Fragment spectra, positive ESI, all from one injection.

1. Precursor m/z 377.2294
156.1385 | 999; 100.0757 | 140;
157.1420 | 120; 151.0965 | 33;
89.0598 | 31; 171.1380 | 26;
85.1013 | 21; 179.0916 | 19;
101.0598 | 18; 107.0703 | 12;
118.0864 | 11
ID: Ranked ion formulas (unconfirmed): C17H33N2O7+ 0.12. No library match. Observed at 11.2 min.

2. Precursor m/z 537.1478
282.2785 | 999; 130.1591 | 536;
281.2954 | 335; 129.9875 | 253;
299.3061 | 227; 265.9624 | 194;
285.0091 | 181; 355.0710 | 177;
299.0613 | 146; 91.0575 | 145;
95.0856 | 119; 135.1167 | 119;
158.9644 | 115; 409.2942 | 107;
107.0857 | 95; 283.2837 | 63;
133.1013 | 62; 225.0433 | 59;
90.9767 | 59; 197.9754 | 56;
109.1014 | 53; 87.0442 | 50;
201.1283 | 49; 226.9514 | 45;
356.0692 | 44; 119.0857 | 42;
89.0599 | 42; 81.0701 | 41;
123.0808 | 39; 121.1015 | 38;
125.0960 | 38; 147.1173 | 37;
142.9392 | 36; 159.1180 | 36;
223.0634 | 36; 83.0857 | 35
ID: Reads as siloxane background ion. This scan alone may not settle the call. Confidence 0.93. Observed at 11.2 min.

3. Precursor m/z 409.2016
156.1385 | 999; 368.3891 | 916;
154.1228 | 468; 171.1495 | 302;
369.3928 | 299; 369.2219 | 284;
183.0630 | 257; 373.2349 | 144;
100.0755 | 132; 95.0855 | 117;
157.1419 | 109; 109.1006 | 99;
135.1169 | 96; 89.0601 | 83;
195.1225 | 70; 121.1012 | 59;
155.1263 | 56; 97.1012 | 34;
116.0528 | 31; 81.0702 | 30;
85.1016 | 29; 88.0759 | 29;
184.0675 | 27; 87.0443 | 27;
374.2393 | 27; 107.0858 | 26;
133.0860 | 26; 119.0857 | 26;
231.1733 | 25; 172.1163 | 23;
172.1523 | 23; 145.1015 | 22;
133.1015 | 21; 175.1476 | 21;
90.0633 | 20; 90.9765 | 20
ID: Fragments with one fitting formula: 156.1385 C9H18NO+, 135.1169 C10H15+, 121.1012 C9H13+, 109.1006 C8H13+, 95.0855 C7H11+, 89.0601 C4H9O2+. No formula scored well. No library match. Observed at 11.2 min.

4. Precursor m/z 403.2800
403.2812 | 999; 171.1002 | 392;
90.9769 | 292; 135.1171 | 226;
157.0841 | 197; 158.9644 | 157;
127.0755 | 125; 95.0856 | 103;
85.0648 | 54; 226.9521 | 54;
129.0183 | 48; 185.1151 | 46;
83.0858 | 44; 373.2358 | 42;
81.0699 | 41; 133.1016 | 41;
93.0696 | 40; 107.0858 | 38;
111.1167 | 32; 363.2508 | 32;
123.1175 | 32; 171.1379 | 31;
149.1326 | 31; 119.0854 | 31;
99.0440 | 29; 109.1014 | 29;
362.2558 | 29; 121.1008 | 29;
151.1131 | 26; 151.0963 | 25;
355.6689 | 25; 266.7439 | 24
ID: Fragments with one fitting formula: 149.1326 C11H17+, 135.1171 C10H15+, 133.1016 C10H13+, 123.1175 C9H15+, 121.1008 C9H13+, 119.0854 C9H11+, 111.1167 C8H15+, 109.1014 C8H13+, 107.0858 C8H11+, 95.0856 C7H11+, 93.0696 C7H9+, 83.0858 C6H11+, 81.0699 C6H9+. No formula scored well. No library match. Observed at 11.2 min.

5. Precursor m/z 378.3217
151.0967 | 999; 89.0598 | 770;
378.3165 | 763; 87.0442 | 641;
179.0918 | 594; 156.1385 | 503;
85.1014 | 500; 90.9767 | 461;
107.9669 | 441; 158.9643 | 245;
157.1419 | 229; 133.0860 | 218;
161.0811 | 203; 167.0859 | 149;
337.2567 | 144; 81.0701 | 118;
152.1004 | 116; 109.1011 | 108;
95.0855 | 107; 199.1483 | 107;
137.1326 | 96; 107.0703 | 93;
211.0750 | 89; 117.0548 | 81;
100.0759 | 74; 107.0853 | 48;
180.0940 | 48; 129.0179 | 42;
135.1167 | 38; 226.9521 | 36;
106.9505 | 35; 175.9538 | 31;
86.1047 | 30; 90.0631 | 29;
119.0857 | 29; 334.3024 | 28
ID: Fragments with one fitting formula: 156.1385 C9H18NO+, 137.1326 C10H17+, 117.0548 C5H9O3+, 109.1011 C8H13+, 107.0703 C4H11O3+, 100.0759 C5H10NO+, 95.0855 C7H11+, 89.0598 C4H9O2+, 87.0442 C4H7O2+, 85.1014 C6H13+, 81.0701 C6H9+. Possible markers: 89.0598 (polyethylene glycol unit). Ranked ion formulas (unconfirmed): C20H44NO5+ 0.34. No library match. Observed at 11.2 min.

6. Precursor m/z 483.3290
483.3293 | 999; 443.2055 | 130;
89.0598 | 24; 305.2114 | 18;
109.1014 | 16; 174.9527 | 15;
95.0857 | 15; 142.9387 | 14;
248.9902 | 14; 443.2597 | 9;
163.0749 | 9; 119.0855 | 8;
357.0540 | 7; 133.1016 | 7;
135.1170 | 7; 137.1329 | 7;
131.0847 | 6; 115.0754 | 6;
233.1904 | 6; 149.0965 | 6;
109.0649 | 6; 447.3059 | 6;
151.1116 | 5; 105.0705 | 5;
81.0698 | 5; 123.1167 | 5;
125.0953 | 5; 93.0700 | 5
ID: Fragments with one fitting formula: 137.1329 C10H17+, 135.1170 C10H15+, 133.1016 C10H13+, 119.0855 C9H11+, 109.1014 C8H13+, 95.0857 C7H11+, 89.0598 C4H9O2+. Possible markers: 89.0598 (polyethylene glycol unit). No formula scored well. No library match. Observed at 11.3 min.

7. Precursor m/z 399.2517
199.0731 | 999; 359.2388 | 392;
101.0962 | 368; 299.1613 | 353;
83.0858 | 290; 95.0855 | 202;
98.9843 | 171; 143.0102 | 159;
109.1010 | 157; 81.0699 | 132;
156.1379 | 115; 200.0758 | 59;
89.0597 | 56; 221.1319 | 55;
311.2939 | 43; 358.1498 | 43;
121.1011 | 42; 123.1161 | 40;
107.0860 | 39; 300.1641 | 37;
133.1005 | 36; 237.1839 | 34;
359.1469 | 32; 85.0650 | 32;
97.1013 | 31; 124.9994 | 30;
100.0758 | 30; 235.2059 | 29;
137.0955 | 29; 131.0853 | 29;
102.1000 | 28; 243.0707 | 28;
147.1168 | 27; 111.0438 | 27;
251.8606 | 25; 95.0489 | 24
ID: Likely Tri(butoxyethyl)phosphate, CCCCOCCOP(=O)(OCCOCCCC)OCCOCCCC (C18H39O7P, [M+H]+). Class: Organic phosphoric acids and derivatives. Confidence 0.89. Observed at 11.3 min.
Peaks: 299.1613 C12H28O6P+ (*OP(=O)(OCCOCCCC)OCCOCCCC); 199.0731 C6H16O5P+; 143.0102 C2H8O5P+; 121.1011 C9H13+; 109.1010 C8H13+; 101.0962 C6H13O+ (*CCOCCCC); 98.9843 H4O4P+; 95.0855 C7H11+; 89.0597 C4H9O2+; 83.0858 C6H11+; 81.0699 C6H9+
Candidates for C18H39O7P [M+H]+, with the chance of each: Tri(butoxyethyl)phosphate, CCCCOCCOP(=O)(OCCOCCCC)OCCOCCCC, p=0.89; not listed, p=0.11

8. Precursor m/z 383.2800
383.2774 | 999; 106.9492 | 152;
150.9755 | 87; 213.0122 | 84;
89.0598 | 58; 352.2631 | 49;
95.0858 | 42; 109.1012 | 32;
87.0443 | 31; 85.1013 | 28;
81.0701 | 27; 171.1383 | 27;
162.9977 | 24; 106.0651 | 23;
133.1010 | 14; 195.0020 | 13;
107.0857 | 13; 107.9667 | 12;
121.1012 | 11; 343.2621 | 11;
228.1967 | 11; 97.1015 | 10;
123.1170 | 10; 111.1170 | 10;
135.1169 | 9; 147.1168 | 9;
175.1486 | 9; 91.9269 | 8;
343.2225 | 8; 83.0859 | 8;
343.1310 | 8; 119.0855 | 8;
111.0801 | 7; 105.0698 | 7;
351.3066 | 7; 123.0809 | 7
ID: Fragments with one fitting formula: 171.1383 C10H19O2+, 147.1168 C11H15+, 135.1169 C10H15+, 133.1010 C10H13+, 123.1170 C9H15+, 121.1012 C9H13+, 119.0855 C9H11+, 111.1170 C8H15+, 109.1012 C8H13+, 107.0857 C8H11+, 106.0651 C7H8N+, 97.1015 C7H13+, 95.0858 C7H11+, 89.0598 C4H9O2+, 87.0443 C4H7O2+, 85.1013 C6H13+, 83.0859 C6H11+, 81.0701 C6H9+. Possible markers: 89.0598 (polyethylene glycol unit). No formula scored well. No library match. Observed at 11.3 min.

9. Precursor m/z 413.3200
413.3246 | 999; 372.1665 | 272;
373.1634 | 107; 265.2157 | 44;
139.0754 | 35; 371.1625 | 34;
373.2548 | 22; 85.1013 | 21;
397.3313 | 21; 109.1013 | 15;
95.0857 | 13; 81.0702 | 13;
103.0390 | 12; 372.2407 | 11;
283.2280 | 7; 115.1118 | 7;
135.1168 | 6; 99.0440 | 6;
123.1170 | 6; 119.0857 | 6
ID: Fragments with one fitting formula: 109.1013 C8H13+, 85.1013 C6H13+. No formula scored well. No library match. Observed at 11.3 min.

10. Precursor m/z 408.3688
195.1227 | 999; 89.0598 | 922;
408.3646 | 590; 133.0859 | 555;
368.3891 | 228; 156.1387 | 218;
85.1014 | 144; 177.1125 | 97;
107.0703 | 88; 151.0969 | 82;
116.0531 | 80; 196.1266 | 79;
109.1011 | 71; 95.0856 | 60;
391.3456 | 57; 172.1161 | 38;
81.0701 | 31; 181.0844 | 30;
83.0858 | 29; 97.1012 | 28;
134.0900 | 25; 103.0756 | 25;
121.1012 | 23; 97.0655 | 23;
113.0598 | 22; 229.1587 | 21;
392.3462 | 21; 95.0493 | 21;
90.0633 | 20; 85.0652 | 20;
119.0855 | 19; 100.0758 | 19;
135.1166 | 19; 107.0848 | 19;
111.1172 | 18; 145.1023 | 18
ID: Fragments with one fitting formula: 156.1387 C9H18NO+, 109.1011 C8H13+, 107.0703 C4H11O3+, 95.0856 C7H11+, 89.0598 C4H9O2+, 85.1014 C6H13+. Possible markers: 89.0598 (polyethylene glycol unit). No formula scored well. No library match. Observed at 11.3 min.

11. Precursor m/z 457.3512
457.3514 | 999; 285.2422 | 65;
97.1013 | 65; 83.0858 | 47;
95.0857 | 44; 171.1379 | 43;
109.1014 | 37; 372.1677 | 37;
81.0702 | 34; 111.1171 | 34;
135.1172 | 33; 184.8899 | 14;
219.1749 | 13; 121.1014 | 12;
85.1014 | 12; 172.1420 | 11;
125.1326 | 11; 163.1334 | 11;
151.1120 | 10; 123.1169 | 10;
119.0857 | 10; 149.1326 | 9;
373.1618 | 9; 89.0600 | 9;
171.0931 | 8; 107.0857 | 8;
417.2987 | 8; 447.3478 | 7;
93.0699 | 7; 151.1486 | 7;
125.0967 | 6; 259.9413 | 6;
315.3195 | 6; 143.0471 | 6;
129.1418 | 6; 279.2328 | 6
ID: Tentative composition C24H50NaO6+. This ion alone may not settle the call. Confidence 0.69. Observed at 11.3 min.
Peaks: 457.3514 C24H50NaO6+ precursor; 285.2422 C17H33O3+; 219.1749 C15H23O+; 171.1379 C10H19O2+; 163.1334 C8H19O3+; 151.1486 C11H19+; 151.1120 C10H15O+; 149.1326 C11H17+; 135.1172 C10H15+; 125.1326 C9H17+; 125.0967 C8H13O+; 123.1169 C9H15+; 121.1014 C9H13+; 119.0857 C9H11+; 111.1171 C8H15+; 109.1014 C8H13+; 107.0857 C8H11+; 97.1013 C7H13+; 95.0857 C7H11+; 93.0699 C7H9+; 85.1014 C6H13+; 83.0858 C6H11+; 81.0702 C6H9+

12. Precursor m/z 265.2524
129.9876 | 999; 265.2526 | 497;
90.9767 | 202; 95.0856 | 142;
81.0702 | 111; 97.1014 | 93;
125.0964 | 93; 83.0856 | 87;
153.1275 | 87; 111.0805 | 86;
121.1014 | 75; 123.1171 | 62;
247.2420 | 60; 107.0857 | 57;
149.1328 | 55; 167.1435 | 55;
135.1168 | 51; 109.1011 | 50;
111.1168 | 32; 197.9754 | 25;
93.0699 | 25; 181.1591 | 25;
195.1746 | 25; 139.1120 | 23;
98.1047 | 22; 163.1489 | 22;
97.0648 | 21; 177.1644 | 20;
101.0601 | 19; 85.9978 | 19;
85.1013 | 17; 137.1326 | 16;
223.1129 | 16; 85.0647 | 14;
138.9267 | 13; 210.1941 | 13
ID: The ion is C18H33O+. Some main peaks are unassigned, so the spectrum may be mixed. Observed at 11.3 min.

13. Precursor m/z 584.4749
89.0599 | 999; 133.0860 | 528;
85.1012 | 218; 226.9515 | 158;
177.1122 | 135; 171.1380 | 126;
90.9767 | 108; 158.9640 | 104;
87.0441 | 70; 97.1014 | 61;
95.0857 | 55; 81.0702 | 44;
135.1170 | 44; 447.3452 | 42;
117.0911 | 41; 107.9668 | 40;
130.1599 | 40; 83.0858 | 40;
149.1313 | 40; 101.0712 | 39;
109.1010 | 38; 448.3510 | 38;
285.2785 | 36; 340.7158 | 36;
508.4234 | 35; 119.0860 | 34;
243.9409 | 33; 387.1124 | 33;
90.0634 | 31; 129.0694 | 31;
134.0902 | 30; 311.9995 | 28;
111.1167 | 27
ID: Tentatively CCCCCCCCCCCCCCOCCOCCOCCOCCOCCOCCOCCOCCO or a related isomer (C30H62O9, [M+NH4]+). Confidence 0.52. Observed at 11.3 min.
Peaks: 177.1122 C8H17O4+; 171.1380 C10H19O2+; 135.1170 C10H15+; 133.0860 C6H13O3+; 117.0911 C6H13O2+; 97.1014 C7H13+; 95.0857 C7H11+; 89.0599 C4H9O2+; 87.0441 C4H7O2+; 85.1012 C6H13+; 81.0702 C6H9+
Candidates for C30H62O9 [M+NH4]+, with the chance of each: CCCCCCCCCCCCCCOCCOCCOCCOCCOCCOCCOCCOCCO, p=0.52; not listed, p=0.48

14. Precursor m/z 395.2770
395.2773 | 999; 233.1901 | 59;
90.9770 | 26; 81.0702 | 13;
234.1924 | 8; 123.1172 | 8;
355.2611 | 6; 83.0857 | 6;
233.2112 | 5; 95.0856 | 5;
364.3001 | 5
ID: Fragments with one fitting formula: 123.1172 C9H15+, 95.0856 C7H11+, 83.0857 C6H11+, 81.0702 C6H9+. No formula scored well. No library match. Observed at 11.3 min.

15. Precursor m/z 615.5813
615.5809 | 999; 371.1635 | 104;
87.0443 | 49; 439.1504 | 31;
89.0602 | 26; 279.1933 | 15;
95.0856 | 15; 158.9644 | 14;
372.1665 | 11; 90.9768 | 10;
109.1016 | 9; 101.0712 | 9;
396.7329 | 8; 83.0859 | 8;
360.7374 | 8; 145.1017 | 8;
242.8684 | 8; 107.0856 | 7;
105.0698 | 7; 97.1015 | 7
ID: Tentative composition C38H76N2NaO2+. This ion alone may not settle the call. Observed at 11.3 min.

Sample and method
Source given for the study: environmental samples
Mass spectrometer: Q Exactive
Preparation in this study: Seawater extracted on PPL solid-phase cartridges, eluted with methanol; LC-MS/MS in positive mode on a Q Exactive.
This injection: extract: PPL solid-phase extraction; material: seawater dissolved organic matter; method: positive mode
Data set: Marine DOM Hawaii K-Bay Survey
